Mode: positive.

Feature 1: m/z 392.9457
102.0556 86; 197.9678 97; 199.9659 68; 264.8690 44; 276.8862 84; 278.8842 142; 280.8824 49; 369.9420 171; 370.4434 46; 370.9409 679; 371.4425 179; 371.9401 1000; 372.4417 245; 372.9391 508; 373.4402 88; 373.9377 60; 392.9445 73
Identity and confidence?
Reads as inorganic or metal-containing ion. (p = 0.80). Retention 6.0 min.

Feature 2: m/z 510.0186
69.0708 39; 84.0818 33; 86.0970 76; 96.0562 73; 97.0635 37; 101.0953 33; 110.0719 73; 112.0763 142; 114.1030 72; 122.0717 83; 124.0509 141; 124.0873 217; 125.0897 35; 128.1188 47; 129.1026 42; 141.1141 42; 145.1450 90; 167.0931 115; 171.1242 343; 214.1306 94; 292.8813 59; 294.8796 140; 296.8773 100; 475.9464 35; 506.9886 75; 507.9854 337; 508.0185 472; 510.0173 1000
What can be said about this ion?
Small ions: 145.1450 C6H17N4+, 86.0970 C5H12N+, 84.0818 C5H10N+, 69.0708 C5H9+. Retention 6.0 min.

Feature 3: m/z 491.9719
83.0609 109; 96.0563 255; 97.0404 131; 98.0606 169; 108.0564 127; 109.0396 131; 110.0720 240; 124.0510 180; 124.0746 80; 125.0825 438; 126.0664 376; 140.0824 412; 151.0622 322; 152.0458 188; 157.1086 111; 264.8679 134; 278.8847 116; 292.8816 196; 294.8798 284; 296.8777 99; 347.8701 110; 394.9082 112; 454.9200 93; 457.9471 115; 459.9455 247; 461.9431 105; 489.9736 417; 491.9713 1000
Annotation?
Precursor loses CH4O to 459.9455. Small ions: 97.0404 C4H5N2O+, 83.0609 C4H7N2+. Retention 6.0 min.

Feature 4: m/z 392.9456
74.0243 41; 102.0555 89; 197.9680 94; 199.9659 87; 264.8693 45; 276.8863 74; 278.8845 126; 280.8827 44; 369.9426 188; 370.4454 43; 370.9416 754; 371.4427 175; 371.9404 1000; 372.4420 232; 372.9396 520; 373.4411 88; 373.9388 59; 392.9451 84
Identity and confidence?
Reads as inorganic or metal-containing ion. (p = 0.80). Retention 5.9 min.

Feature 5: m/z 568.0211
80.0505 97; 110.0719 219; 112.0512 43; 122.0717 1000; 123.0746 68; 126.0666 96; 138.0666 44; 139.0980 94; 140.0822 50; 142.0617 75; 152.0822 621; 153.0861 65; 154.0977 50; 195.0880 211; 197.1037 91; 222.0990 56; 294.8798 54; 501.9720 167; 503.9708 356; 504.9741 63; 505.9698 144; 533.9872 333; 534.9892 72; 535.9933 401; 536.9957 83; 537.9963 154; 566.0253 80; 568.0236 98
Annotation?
Precursor loses CH4O to 535.9933. Small ions: 80.0505 C5H6N+. Retention 5.9 min.

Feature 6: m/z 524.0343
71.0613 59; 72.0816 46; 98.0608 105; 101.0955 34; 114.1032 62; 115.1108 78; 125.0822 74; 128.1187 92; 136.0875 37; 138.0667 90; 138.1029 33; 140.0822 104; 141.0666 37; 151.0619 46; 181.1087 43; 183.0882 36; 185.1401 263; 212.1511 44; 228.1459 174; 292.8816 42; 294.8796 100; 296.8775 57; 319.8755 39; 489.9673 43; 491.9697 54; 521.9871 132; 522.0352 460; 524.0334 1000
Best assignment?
Small ions: 72.0816 C4H10N+, 71.0613 C3H7N2+. Retention 5.9 min.

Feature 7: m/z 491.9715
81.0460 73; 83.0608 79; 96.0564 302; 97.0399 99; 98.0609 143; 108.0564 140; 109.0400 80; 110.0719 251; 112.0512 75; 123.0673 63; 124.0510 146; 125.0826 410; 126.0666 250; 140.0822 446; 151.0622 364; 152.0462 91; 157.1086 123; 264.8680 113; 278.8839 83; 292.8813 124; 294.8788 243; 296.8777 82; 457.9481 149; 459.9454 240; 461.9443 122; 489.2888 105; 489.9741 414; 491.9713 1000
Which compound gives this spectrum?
Precursor loses CH4O to 459.9454. Small ions: 97.0399 C4H5N2O+, 83.0608 C4H7N2+, 81.0460 C4H5N2+. Retention 5.9 min.

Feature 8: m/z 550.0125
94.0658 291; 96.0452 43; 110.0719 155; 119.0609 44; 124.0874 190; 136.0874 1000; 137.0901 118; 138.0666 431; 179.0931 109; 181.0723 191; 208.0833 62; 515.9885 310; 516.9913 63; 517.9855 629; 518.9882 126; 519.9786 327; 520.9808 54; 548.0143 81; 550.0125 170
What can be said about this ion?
Ion formula probably C18H24Br2N5O5+. What was isolated is the M+2 isotope of that ion. (p = 0.64). Retention 5.9 min.

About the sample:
Organism: Verongula (sponge)
Sample metadata: method: C18 reversed phase, positive ESI, Bruker ImpactII Qq-TOF; material: frozen sponge tissue; extract: dichloromethane-methanol (1:1)
Study: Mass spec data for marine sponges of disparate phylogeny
Tags: Marine sponge, Natural products
Accession: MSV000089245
